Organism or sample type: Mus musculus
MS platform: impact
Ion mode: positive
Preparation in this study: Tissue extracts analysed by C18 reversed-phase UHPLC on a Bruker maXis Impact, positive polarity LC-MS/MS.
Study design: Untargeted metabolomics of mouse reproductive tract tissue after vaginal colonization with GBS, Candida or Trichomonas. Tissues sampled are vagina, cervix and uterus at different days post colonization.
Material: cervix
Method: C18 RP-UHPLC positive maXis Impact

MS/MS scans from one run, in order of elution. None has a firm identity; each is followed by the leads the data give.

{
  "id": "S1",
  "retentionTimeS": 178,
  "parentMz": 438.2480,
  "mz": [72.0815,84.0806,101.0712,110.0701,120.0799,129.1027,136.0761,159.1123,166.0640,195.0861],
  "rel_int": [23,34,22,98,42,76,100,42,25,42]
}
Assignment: By mass alone: 159.1123 C7H15N2O2+, 120.0799 C8H10N+, 110.0701 C5H8N3+, 101.0712 C4H9N2O+, 84.0806 C5H10N+. Often a marker: 120.0799 (phenylalanine immonium), 110.0701 (histidine immonium), 84.0806 (lysine or pipecolate immonium); isomers are possible.

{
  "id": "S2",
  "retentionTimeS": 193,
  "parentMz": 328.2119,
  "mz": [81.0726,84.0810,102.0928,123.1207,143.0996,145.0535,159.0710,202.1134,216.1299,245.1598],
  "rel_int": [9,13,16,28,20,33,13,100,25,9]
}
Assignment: Tentative composition C17H30NO5+. This spectrum alone may not be enough to confirm it. Much of the strong signal is not assigned to this ion.

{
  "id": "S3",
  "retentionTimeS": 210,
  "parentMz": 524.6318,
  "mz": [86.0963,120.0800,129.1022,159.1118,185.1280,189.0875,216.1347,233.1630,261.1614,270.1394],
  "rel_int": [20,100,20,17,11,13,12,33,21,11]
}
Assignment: By mass alone: 129.1022 C6H13N2O+, 120.0800 C8H10N+, 86.0963 C5H12N+. Often a marker: 120.0800 (phenylalanine immonium), 86.0963 (leucine or isoleucine immonium); isomers are possible.

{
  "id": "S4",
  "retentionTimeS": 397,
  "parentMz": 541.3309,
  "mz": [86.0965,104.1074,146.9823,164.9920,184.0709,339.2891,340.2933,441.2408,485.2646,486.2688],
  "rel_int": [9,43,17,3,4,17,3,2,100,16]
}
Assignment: Losses from the precursor: C4H8 to 485.2646. By mass alone: 104.1074 C5H14NO+, 86.0965 C5H12N+. Often a marker: 104.1074 (choline); isomers are possible.
